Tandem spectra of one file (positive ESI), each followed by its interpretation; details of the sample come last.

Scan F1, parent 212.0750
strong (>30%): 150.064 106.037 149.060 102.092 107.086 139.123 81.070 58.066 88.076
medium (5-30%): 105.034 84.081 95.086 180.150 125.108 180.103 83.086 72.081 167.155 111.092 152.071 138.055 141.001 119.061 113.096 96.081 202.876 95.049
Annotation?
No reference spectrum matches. Formula: undetermined. Fragments with one fitting formula: 152.071 C8H10NO2+, 138.055 C7H8NO2+, 113.096 C7H13O+, 107.086 C8H11+, 96.081 C6H10N+, 95.086 C7H11+, 95.049 C6H7O+, 88.076 C4H10NO+, 84.081 C5H10N+, 83.086 C6H11+, 81.070 C6H9+, 72.081 C4H10N+, 58.066 C3H8N+. Retention time: 12.4 min.

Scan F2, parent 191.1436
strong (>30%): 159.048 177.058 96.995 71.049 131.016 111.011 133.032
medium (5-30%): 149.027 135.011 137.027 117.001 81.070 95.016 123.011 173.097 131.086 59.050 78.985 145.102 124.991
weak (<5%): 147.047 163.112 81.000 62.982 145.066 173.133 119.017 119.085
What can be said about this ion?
Best ion formula, uncertain: C13H19O+. Much of the strong signal is not assigned to this ion. Retention time: 12.3 min.

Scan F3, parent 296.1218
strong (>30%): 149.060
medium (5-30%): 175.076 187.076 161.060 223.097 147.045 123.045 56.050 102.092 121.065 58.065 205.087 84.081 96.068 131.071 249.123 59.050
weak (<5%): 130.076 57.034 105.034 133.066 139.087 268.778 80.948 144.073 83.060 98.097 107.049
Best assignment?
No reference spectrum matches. Formula: undetermined. Fragments with one fitting formula: 131.071 C6H11O3+, 123.045 C7H7O2+, 102.092 C5H12NO+, 84.081 C5H10N+, 59.050 C3H7O+, 58.065 C3H8N+, 56.050 C3H6N+. Retention time: 12.3 min.

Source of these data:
Mass spectrometer: Q Exactive
Preparation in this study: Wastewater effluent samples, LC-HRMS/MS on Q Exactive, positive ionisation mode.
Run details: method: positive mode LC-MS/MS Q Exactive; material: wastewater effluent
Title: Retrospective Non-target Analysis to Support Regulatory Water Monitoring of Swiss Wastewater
